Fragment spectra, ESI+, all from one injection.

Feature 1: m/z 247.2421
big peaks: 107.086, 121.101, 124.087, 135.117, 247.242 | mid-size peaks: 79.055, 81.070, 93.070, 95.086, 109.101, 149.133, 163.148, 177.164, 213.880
Ion formula C18H31+; adduct and structure open. Eluted at 7.9 min.
Fragment ions: m/z 247.242 C18H31+ (precursor); m/z 177.164 C13H21+; m/z 163.148 C12H19+; m/z 149.133 C11H17+; m/z 135.117 C10H15+; m/z 121.101 C9H13+; m/z 109.101 C8H13+; m/z 107.086 C8H11+; m/z 95.086 C7H11+; m/z 93.070 C7H9+; m/z 81.070 C6H9+; m/z 79.055 C6H7+

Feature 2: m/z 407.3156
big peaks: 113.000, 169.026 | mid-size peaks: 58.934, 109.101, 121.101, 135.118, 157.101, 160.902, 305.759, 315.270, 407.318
Ion formula C25H43O4+; adduct and structure open. This scan alone may not settle the call. Some main peaks are unassigned, so the spectrum may be mixed. Eluted at 7.9 min.

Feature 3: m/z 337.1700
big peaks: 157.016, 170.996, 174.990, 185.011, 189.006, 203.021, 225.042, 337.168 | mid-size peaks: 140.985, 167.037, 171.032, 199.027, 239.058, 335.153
Reads as nickel adduct ion (NiC15H35O2S+). Eluted at 7.9 min.

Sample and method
Organism: Mus musculus
MS platform: Q Exactive
Study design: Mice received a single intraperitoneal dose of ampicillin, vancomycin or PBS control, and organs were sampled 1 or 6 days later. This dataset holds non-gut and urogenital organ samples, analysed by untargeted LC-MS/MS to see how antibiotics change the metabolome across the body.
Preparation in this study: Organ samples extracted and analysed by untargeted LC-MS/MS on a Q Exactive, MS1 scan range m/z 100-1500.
Material: brain
Sex: female
Title: ABX 3D Mouse Plates 22-28
